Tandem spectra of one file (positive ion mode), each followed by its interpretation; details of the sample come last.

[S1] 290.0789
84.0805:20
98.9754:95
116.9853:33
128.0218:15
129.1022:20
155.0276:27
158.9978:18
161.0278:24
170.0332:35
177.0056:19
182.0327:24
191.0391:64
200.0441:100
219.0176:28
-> Neutral losses: C6H10O5 to 128.0218. Low-mass fragments fit 129.1022 C6H13N2O+, 84.0805 C5H10N+. Often a marker: 84.0805 (lysine or pipecolate immonium); isomers are possible. RT = 46 s

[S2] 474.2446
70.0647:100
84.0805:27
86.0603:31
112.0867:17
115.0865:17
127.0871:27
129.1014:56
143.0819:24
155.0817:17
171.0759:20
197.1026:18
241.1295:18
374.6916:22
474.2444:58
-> Low-mass fragments fit 127.0871 C6H11N2O+, 115.0865 C5H11N2O+, 86.0603 C4H8NO+, 84.0805 C5H10N+, 70.0647 C4H8N+. Often a marker: 84.0805 (lysine or pipecolate immonium), 70.0647 (proline immonium); isomers are possible. RT = 44 s

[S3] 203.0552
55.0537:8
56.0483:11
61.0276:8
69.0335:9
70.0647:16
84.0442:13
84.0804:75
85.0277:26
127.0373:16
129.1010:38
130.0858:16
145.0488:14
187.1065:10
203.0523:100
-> Low-mass fragments fit 85.0277 C4H5O2+, 84.0442 C4H6NO+, 61.0276 C2H5O2+, 56.0483 C3H6N+, 55.0537 C4H7+. Often a marker: 84.0442 (glutamate or glutamine fragment); isomers are possible. RT = 45 s

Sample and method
MS platform: Xevo G2 Q-Tof
Study design: Saprobic Stachybotrys fungi isolated from semi-arid regions of Brazil were cultured with different additives, likely to induce spirolactam/spirolactone metabolites. Each treatment has a matching blank (medium) sample.
Run type: medium control
Dataset: Stachybotrys at
MassIVE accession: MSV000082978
